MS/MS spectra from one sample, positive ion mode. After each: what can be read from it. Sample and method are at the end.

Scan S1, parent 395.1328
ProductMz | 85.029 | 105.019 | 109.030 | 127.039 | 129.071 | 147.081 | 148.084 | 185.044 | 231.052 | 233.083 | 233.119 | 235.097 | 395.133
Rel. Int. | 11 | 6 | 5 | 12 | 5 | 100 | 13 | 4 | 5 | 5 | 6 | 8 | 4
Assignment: Low-mass fragments fit 127.039 C6H7O3+, 85.029 C4H5O2+. RT = 153 s

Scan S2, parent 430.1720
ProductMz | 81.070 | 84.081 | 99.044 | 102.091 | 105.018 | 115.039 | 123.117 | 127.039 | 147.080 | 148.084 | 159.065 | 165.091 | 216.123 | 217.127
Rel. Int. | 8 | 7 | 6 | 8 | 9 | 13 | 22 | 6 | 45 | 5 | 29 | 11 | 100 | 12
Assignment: Best ion formula, uncertain: C19H28NO10+. RT = 154 s.
Annotated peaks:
  216.123 C10H18NO4+
  165.091 C10H13O2+
  159.065 C7H11O4+
  147.080 C10H11O+
  127.039 C6H7O3+
  123.117 C9H15+
  115.039 C5H7O3+
  105.018 C3H5O4+
  99.044 C5H7O2+
  81.070 C6H9+

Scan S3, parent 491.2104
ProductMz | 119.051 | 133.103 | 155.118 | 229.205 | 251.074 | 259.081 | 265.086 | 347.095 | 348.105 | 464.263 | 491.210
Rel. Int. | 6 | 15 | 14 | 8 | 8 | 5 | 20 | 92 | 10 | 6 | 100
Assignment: [M+Na]+ of C20H36O12; a weak lead is Nonioside C, CCCCCCCC(=O)OC1OC(COC2OC(CO)C(O)C(O)C2O)C(O)C(O)C1O or something close to it. Class: Fatty Acyls. RT = 165 s.
Annotated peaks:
  491.210 C20H36NaO12+ precursor
  347.095 C12H20NaO10+
  265.086 C17H13O3+
  259.081 C11H15O7+
  251.074 C7H16NaO8+
Ranked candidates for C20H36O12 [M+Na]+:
  Nonioside C, CCCCCCCC(=O)OC1OC(COC2OC(CO)C(O)C(O)C2O)C(O)C(O)C1O (0.53)
  CCCCCCCC(=O)OC1(C2(CO)OC(CO)C(O)C2O)OC(CO)C(O)C(O)C1O (0.04)
  CCCCCCCC(=O)OC1OC(CO)C(OC2OC(CO)C(O)C(O)C2O)C(O)C1O (0.03)
  none of these (0.40)

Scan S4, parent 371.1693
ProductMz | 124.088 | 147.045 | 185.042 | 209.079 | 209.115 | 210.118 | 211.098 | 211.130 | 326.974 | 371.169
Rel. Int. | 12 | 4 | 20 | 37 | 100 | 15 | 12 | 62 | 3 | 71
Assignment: Best ion formula, uncertain: C17H24N4NaO4+. Another ion of the same compound would help confirm this. RT = 152 s.
Annotated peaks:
  371.169 C17H24N4NaO4+ precursor
  211.130 C10H20NaO3+
  211.098 C12H11N4+
  209.115 C10H18NaO3+

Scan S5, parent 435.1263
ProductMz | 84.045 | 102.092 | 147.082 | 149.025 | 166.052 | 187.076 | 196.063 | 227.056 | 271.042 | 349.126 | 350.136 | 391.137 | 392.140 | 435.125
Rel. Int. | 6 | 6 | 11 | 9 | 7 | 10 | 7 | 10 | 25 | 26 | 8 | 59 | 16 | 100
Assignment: C19H24NaO10+; most likely C19H24O10 as [M+Na]+. No structure assigned. RT = 153 s.
Annotated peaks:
  435.125 C19H24NaO10+ precursor
  391.137 C18H24NaO8+ loss of CO2
  350.136 C18H22O7+•
  349.126 C16H22NaO7+ loss of C3H2O3
  271.042 C9H12NaO8+
  227.056 C10H11O6+
  187.076 C12H11O2+
Ranked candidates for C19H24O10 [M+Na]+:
  C=CCc1ccc(OC2OC(COC(=O)CC(=O)O)C(O)C(O)C2O)c(OC)c1 (0.14)
  none of these (0.86)

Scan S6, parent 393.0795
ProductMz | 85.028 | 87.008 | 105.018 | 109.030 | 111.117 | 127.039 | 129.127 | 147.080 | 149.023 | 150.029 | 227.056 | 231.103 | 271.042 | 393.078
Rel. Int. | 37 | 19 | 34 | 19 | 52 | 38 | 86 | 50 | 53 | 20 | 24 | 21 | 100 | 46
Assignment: Low-mass fragments fit 129.127 C8H17O+, 127.039 C6H7O3+, 111.117 C8H15+, 105.018 C3H5O4+, 87.008 C3H3O3+, 85.028 C4H5O2+. RT = 147 s

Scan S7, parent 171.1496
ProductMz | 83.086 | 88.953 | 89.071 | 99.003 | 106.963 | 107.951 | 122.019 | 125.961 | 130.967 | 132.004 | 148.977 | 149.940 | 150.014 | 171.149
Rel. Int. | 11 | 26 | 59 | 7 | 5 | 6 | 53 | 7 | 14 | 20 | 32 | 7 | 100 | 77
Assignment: Best ion formula, uncertain: C9H19N2O+. This spectrum alone may not be enough to confirm it. Much of the strong signal is not assigned to this ion. RT = 165 s

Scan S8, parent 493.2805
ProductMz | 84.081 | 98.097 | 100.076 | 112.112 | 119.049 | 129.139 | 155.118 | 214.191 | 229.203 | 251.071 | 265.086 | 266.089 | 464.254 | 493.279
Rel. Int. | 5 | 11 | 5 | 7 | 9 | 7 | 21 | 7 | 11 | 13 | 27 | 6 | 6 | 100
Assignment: [M+H]+ of C28H36N4O4; a weak lead is O=C1C2c3cc(ccc3OC2c2ccc(O)cc2)C2CC(O)=NCCCN1CCCCNCCCN2 or something close to it. RT = 153 s.
Annotated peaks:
  493.279 C28H37N4O4+ precursor
  464.254 C27H34N3O4+ loss of CH3N
  265.086 C17H13O3+
  251.071 C16H11O3+
  229.203 C11H25N4O+
  214.191 C11H24N3O+
  155.118 C8H15N2O+
  129.139 C7H17N2+
  119.049 C8H7O+
  112.112 C7H14N+
  100.076 C5H10NO+
  98.097 C6H12N+
  84.081 C5H10N+
Ranked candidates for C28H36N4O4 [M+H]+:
  O=C1C2c3cc(ccc3OC2c2ccc(O)cc2)C2CC(O)=NCCCN1CCCCNCCCN2 (0.35)
  O=C1CC2NCCCNCCCCN(CCCN1)C(=O)C=Cc1ccc(O)c(c1)Oc1ccc2cc1 (0.12)
  O=C1CC2NCCCNCCCCN(CCCN1)C(=O)C1c3c(cccc32)OC1c1ccc(O)cc1 (0.11)
  O=C1CC2NCCCCNCCCN(CCCN1)C(=O)C1c3cc2ccc3OC1c1ccc(O)cc1 (0.06)
  none of these (0.36)

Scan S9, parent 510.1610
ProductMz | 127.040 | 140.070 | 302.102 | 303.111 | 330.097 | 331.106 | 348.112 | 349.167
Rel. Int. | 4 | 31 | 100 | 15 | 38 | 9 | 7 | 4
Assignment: Best ion formula, uncertain: C23H28NO12+. RT = 163 s.
Annotated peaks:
  330.097 C17H16NO6+
  303.111 C16H17NO5+•
  302.102 C16H16NO5+
  140.070 C7H10NO2+

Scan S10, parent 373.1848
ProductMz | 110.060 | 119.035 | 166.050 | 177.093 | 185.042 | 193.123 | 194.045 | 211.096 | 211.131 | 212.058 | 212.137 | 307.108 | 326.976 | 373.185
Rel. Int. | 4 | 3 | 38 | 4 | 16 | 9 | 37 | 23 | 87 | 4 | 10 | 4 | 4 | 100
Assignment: Best ion formula, uncertain: C16H30NaO8+. RT = 149 s

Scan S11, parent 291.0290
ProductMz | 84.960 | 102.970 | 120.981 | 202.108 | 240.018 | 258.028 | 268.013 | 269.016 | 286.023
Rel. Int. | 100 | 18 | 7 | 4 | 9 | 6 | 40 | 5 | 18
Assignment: Likely calcium adduct ion: CaC11H11N2O5+. RT = 153 s

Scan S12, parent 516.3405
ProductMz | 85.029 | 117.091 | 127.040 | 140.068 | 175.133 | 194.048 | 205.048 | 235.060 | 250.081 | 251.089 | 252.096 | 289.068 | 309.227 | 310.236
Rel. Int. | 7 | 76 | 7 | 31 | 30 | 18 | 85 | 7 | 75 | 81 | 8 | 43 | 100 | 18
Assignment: Low-mass fragments fit 117.091 C6H13O2+, 85.029 C4H5O2+. RT = 149 s

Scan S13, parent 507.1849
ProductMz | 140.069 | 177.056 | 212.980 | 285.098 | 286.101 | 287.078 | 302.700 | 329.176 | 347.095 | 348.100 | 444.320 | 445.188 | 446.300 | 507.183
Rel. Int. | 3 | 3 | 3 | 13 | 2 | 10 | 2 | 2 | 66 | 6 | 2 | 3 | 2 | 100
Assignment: Composition C20H36KO12+; not identified further. Another ion of the same compound would help confirm this. RT = 165 s

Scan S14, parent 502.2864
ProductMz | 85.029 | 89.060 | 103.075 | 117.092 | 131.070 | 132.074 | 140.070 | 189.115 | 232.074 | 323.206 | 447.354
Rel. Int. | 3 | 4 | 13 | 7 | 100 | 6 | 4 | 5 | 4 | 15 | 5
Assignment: C21H44NO12+; most likely C21H40O12 as [M+NH4]+. No structure assigned. RT = 151 s.
Annotated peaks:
  323.206 C15H31O7+
  131.070 C6H11O3+
  103.075 C5H11O2+

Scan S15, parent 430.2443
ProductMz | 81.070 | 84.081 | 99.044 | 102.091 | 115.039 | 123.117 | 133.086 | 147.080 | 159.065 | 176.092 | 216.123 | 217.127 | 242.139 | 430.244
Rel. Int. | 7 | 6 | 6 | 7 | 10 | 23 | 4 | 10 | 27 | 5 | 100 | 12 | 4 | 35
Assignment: [M+H]+ of C21H35NO8, probably COC(=O)CCC(=O)OCCN1C(C)(C)CC(OC(=O)CCC(=O)OC)CC1(C)C. RT = 155 s.
Annotated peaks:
  430.244 C21H36NO8+ precursor
  242.139 C12H20NO4+
  216.123 C10H18NO4+
  176.092 C7H14NO4+
  159.065 C7H11O4+ from *CCOC(=O)CCC(=O)OC
  147.080 C10H11O+
  133.086 C6H13O3+
  123.117 C9H15+
  115.039 C5H7O3+ from *C(=O)CCC(=O)OC
  102.091 C5H12NO+
  99.044 C5H7O2+
  84.081 C5H10N+ tetrahydropyridinium (piperidine type)
  81.070 C6H9+
Ranked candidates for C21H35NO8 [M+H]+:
  COC(=O)CCC(=O)OCCN1C(C)(C)CC(OC(=O)CCC(=O)OC)CC1(C)C (0.78)
  none of these (0.22)

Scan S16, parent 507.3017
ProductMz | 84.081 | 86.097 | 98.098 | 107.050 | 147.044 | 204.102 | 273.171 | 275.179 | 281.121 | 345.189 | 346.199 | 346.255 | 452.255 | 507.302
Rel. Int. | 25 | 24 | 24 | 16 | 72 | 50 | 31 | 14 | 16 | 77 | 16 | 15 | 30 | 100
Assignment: Low-mass fragments fit 86.097 C5H12N+, 84.081 C5H10N+. Commonly read as 86.097 (leucine or isoleucine immonium), 84.081 (lysine or pipecolate immonium), though other structures fit. RT = 155 s

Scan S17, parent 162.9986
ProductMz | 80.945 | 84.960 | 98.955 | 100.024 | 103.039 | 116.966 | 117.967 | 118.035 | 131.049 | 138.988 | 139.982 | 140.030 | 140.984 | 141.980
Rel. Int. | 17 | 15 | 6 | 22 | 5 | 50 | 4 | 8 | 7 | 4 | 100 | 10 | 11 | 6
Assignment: Reads as inorganic or metal-containing ion. RT = 166 s

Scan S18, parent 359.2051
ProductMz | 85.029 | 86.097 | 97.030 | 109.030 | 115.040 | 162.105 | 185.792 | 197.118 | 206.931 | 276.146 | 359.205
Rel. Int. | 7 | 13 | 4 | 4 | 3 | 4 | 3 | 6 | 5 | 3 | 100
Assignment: Low-mass fragments fit 115.040 C5H7O3+, 85.029 C4H5O2+. RT = 164 s

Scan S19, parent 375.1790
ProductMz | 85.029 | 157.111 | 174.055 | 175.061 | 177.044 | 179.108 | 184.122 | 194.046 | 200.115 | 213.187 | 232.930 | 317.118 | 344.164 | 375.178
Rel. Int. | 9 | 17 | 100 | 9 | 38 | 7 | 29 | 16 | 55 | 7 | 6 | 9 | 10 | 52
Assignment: Best ion formula, uncertain: C17H23N6O4+. RT = 160 s.
Annotated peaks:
  375.178 C17H23N6O4+ precursor
  200.115 C7H14N5O2+
  174.055 C10H8NO2+
  85.029 C4H5O2+

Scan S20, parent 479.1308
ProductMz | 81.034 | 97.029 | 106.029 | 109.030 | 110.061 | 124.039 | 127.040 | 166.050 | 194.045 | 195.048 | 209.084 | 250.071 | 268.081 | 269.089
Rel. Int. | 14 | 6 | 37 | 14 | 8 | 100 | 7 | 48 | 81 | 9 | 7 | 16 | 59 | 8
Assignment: Low-mass fragments fit 124.039 C6H6NO2+, 81.034 C5H5O+. RT = 158 s

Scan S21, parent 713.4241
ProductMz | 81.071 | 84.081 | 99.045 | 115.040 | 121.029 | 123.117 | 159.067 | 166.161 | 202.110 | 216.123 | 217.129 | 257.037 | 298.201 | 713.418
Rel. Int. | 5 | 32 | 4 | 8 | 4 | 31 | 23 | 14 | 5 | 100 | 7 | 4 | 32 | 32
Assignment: Best ion formula, uncertain: C36H61N2O12+. RT = 162 s.
Annotated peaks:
  713.418 C36H61N2O12+ precursor
  298.201 C16H28NO4+
  216.123 C10H18NO4+
  159.067 C10H9NO+•
  123.117 C9H15+
  121.029 C7H5O2+
  115.040 C5H7O3+
  84.081 C5H10N+
  81.071 C6H9+

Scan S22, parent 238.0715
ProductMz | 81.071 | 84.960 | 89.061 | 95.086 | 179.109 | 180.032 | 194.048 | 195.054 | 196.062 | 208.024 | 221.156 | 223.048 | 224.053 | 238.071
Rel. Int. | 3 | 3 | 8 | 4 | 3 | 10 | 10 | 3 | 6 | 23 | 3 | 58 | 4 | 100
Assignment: Precursor loses C2H2O to 196.062. Tentative formulas, best first: C11H12NO5+ (38% of fragment height). The first would be C11H11NO5 as [M+H]+. If C11H12NO5+: main product ions: 208.024 C9H6NO5+, 81.071 C6H9+. RT = 160 s

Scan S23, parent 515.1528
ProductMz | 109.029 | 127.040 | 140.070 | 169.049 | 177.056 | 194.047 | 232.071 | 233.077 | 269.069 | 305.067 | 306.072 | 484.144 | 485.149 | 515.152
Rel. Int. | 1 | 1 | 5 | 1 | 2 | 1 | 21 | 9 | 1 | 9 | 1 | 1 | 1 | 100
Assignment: C24H28NaO11+; most likely C24H28O11 as [M+Na]+. No structure assigned. RT = 157 s

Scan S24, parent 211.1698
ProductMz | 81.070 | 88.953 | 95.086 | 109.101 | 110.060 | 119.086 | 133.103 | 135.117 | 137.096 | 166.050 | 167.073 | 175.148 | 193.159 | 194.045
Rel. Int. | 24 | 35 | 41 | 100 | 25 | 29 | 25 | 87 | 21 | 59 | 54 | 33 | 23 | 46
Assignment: C13H23O2+; most likely C13H22O2 as [M+H]+. No structure assigned. RT = 162 s

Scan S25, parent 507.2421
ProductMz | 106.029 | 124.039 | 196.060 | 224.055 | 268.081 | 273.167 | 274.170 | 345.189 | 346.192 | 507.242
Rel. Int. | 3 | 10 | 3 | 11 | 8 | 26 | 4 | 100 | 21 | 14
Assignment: C21H40NaO12+; most likely C21H40O12 as [M+Na]+. No structure assigned. RT = 151 s.
Annotated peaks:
  507.242 C21H40NaO12+ precursor
  345.189 C15H30NaO7+
  273.167 C12H26NaO5+

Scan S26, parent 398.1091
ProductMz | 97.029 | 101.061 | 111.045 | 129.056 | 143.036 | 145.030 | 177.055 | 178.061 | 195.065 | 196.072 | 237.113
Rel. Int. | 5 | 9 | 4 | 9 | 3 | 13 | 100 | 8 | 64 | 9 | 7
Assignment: Best ion formula, uncertain: C17H20NO10+. Another ion of the same compound would help confirm this. RT = 157 s.
Annotated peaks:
  237.113 C13H17O4+
  195.065 C10H11O4+
  177.055 C10H9O3+
  111.045 C6H7O2+
  101.061 C5H9O2+
  97.029 C5H5O2+

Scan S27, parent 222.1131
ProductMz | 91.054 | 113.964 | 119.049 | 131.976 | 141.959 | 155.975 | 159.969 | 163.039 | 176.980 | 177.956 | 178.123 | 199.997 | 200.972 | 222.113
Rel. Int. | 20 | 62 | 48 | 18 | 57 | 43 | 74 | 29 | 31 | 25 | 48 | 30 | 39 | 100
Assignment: Composition C12H16NO3+; not identified further. A better scan would help confirm this. Much of the strong signal is not assigned to this ion. RT = 161 s

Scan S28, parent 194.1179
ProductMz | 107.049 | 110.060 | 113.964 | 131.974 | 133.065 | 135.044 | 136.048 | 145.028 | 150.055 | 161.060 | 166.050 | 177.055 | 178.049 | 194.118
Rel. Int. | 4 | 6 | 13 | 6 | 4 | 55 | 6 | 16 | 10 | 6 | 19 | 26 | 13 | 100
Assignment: C11H16NO2+; most likely C11H15NO2 as [M+H]+. No structure assigned. RT = 155 s

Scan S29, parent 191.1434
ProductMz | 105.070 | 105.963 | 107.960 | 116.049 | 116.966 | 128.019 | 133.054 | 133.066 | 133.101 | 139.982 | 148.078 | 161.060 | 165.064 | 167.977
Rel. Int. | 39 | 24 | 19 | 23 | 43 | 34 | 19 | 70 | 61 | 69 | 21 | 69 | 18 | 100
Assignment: Best ion formula, uncertain: C13H19O+. A better scan would help confirm this. Much of the strong signal is not assigned to this ion. RT = 162 s

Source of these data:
Species: Zea mays
MS platform: Q-Exactive
Preparation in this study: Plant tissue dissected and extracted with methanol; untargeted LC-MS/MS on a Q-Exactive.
Treatment: untreated control
Material: corn plant tissue
Extract: methanol
Project: Corn-Bacillus Interaction V
Keywords: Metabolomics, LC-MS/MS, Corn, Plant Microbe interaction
